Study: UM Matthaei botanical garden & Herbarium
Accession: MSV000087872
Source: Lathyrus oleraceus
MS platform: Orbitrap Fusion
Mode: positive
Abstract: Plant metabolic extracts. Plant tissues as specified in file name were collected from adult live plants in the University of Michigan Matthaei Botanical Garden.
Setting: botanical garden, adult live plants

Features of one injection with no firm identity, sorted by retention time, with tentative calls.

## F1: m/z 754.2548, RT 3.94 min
strong (>30%): 315.0496 [C16H11O7+] 329.0652
medium (5-30%): 477.1039 [C22H21O12+] 491.1163
weak (<5%): 336.3027 336.3381 452.5007 746.2480
Assignment: Tentative composition C32H45NNaO18+. This ion alone may not settle the call.

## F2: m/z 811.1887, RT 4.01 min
strong (>30%): 509.1474
medium (5-30%): 347.0944 [C12H20NaO10+] 811.1891 [C33H40NaO22+ precursor]
weak (<5%): 303.0503 491.1364
Assignment: Tentative composition C33H40NaO22+. Likely class: Flavonoids.

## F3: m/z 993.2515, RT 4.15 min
strong (>30%): 381.0602 [C20H13O8+] 507.0921 [C26H19O11+]
medium (5-30%): 147.0442 [C9H7O2+] 303.0500 [C15H11O7+] 355.0815 [C19H15O7+] 361.0552 [C17H13O9+] 489.0820 [C26H17O10+] 633.1260 [C32H25O14+]
weak (<5%): 153.0186 301.0701 315.0496 [C16H11O7+] 337.0713 366.0359 448.5367 461.0862 479.0980 788.1122 973.8419
Assignment: Tentative composition C44H49O26+. This ion alone may not settle the call.

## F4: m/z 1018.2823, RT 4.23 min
strong (>30%): 147.0441 [C9H7O2+] 386.0865 [C19H16NO8+]
medium (5-30%): 165.0545 [C9H9O3+] 291.0854 [C15H15O6+] 309.0966 [C15H17O7+] 341.0653 [C18H13O7+] 369.0596 [C19H13O8+]
weak (<5%): 299.0558 303.0485 715.2022 716.2172
Assignment: Tentative composition C46H52NO25+.

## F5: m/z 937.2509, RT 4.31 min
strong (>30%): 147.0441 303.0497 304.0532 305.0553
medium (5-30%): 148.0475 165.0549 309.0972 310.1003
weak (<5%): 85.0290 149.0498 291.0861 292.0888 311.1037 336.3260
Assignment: Tentative composition C42H47O24+. The selected precursor is its M+2 isotope peak.

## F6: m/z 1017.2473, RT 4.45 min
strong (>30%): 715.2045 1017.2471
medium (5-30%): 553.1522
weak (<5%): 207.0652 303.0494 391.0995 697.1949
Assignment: C44H50NaO26+; most likely C44H50O26 as [M+Na]+. No structure assigned. Likely class: Flavonoids.
Structure candidates for C44H50O26 [M+Na]+, most likely first: COc1cc(C=CC(=O)OCC2OC(OC3C(OC4C(Oc5c(-c6ccc(O)c(O)c6)oc6cc(O)cc(O)c6c5=O)OC(CO)C(O)C4O)OC(CO)C(O)C3O)C(O)C(O)C2O)cc(OC)c1O, p=0.05; COc1cc(C=CC(=O)OCC2OC(OC3C(Oc4c(-c5ccc(O)c(O)c5)oc5cc(OC6OC(CO)C(O)C(O)C6O)cc(O)c5c4=O)OC(CO)C(O)C3O)C(O)C(O)C2O)cc(OC)c1O, p=0.04; COc1cc(C=CC(=O)OCC2OC(OC3C(Oc4c(-c5ccc(O)c(O)c5)oc5cc(O)cc(O)c5c4=O)OC(CO)C(O)C3OC3OC(CO)C(O)C(O)C3O)C(O)C(O)C2O)cc(OC)c1O (in silico), p=0.03; not listed, p=0.88

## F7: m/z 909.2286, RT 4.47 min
strong (>30%): 303.0497 [C15H11O7+]
medium (5-30%): 121.0286 [C7H5O2+] 139.0389 [C7H7O3+] 265.0705 [C13H13O6+] 283.0812 [C13H15O7+]
weak (<5%): 85.0290
Assignment: Tentative composition C40H45O24+. Likely class: Flavonoids.

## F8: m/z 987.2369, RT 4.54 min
strong (>30%): 685.1953 987.2376 [C43H48NaO25+ precursor]
medium (5-30%): 303.0507 [C15H11O7+] 523.1458 685.3130 747.5061
weak (<5%): 133.9746 154.8529 177.0557 205.1904 324.2921 876.0009
Assignment: C43H48NaO25+; most likely C43H48O25 as [M+Na]+. No structure assigned. Likely class: Flavonoids.

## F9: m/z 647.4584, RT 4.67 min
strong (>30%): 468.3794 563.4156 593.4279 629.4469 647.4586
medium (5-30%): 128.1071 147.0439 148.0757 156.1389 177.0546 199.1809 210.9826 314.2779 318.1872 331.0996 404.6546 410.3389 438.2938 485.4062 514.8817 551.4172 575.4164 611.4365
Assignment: Ranked ion formulas (unconfirmed): C32H63N4O9+ (93% of fragment height). Neutral losses: H2O to 629.4469, 2 H2O to 611.4365, 3 H2O to 593.4279, C6H10O5 to 485.4062. Fragments with one fitting formula: 156.1389 C9H18NO+, 128.1071 C7H14NO+.

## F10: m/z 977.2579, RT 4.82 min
strong (>30%): 147.0440 [C9H7O2+] 303.0499 [C15H11O7+]
medium (5-30%): 165.0547 [C9H9O3+] 309.0980 [C15H17O7+]
weak (<5%): 82.9208 127.0392 154.9530 160.0866 187.0598 [C8H11O5+] 262.8663 291.0861 [C15H15O6+] 301.0707 [C16H13O6+] 336.2694 336.3033 351.1064 354.4280 358.7938 491.1016 672.5139 687.7012
Assignment: C44H49O25+; most likely C44H48O25 as [M+H]+. No structure assigned. Likely class: Flavonoids.

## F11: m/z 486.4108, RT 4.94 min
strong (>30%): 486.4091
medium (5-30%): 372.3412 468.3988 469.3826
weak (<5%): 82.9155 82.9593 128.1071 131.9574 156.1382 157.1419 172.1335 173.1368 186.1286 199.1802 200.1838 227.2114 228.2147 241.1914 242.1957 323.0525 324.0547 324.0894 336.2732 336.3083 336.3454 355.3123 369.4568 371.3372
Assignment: Tentative composition C26H53N4O4+. The selected precursor is its M+1 isotope peak.

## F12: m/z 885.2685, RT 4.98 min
strong (>30%): 303.0496 [C15H11O7+]
medium (5-30%): 97.0651 [C6H9O+] 241.1066 [C12H17O5+] 259.1173 [C12H19O6+]
weak (<5%): 85.0289 115.0756 127.0391
Assignment: Tentative composition C39H49O23+.

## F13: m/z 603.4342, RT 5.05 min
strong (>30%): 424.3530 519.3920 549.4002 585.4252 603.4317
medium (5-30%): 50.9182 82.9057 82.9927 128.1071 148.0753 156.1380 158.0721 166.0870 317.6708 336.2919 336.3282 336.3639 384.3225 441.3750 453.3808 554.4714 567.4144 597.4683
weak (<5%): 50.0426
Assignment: Ranked ion formulas (unconfirmed): C35H59N2O6+ (79% of fragment height). Neutral losses: H2O to 585.4252. Fragments with one fitting formula: 166.0870 C9H12NO2+, 128.1071 C7H14NO+.

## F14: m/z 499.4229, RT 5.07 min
strong (>30%): 499.4216 [C27H55N4O4+ precursor]
medium (5-30%): 131.0492 [C9H7O+] 156.1382 [C9H18NO+] 213.1962 [C12H25N2O+] 227.2115 [C13H27N2O+] 256.0596 303.0497 328.0806 385.3539 [C21H45N4O2+] 481.4111 [C27H53N4O3+ (H2O lost)] 482.3947 [C27H52N3O4+ (NH3 lost)]
weak (<5%): 97.0287 [C5H5O2+] 142.1226 [C8H16NO+] 219.0172 237.0282 247.0538 255.2066 [C14H27N2O2+] 265.0646 298.0685 319.0757 326.1128 344.2896 [C18H38N3O3+] 345.0498 363.0599 367.3425 [C21H43N4O+] 381.0708 398.0766 485.2043
Assignment: C27H55N4O4+; most likely C27H54N4O4 as [M+H]+. No structure assigned. This scan alone may not settle the call.

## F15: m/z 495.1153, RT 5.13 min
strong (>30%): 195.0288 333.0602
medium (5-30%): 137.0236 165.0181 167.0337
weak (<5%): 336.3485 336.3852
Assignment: Ranked ion formulas (unconfirmed): C22H23O13+ (75% of fragment height); C19H27O13S+ (72% of fragment height). Top candidate: [M+H]+ of C22H22O13. If C22H23O13+: fragment formulas: 333.0602 C16H13O8+, 195.0288 C9H7O5+, 167.0337 C8H7O4+, 165.0181 C8H5O4+, 137.0236 C7H5O3+.

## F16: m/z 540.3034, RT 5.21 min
strong (>30%): 85.0289 [C4H5O2+] 129.0547 [C6H9O3+] 161.1323 [C12H17+] 179.1430 [C12H19O+] 197.1536 [C12H21O2+]
medium (5-30%): 57.0343 [C3H5O+] 60.0617 70.9722 71.0498 [C4H7O+] 82.9070 95.0860 [C7H11+] 137.1325 [C10H17+] 147.0652 [C6H11O4+] 209.2312 215.1645 [C12H23O3+] 266.7030 336.3433 336.3795
Assignment: C24H46NO12+; most likely C24H42O12 as [M+NH4]+. No structure assigned. This scan alone may not settle the call.

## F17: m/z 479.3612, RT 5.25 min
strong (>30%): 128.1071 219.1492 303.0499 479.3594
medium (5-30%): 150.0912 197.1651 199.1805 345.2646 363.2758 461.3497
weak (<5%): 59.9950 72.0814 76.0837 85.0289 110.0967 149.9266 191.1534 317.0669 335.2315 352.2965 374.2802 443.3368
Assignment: Neutral losses: H2O to 461.3497. Fragments with one fitting formula: 128.1071 C7H14NO+, 110.0967 C7H12N+.

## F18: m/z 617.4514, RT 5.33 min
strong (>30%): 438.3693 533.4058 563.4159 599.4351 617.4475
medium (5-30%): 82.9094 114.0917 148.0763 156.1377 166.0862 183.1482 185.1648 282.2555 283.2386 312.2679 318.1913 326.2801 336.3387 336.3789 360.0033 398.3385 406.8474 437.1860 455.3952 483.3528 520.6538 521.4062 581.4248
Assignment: Ranked ion formulas (unconfirmed): C36H61N2O6+ (73% of fragment height). Fragments with one fitting formula: 114.0917 C6H12NO+.

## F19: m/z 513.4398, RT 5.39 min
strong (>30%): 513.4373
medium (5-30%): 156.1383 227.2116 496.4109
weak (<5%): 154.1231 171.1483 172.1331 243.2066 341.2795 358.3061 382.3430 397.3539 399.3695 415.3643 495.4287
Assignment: Ranked ion formulas (unconfirmed): C28H57N4O4+ (97% of fragment height). Top candidate: [M+H]+ of C28H56N4O4. If C28H57N4O4+: assigned ions: 496.4109 C28H54N3O4+, 495.4287 C28H55N4O3+, 415.3643 C22H47N4O3+, 399.3695 C22H47N4O2+, 397.3539 C22H45N4O2+, 382.3430 C22H44N3O2+, 341.2795 C19H37N2O3+, 243.2066 C13H27N2O2+, 227.2116 C13H27N2O+, 172.1331 C9H18NO2+, 156.1383 C9H18NO+. Neutral losses: H2O to 495.4287.
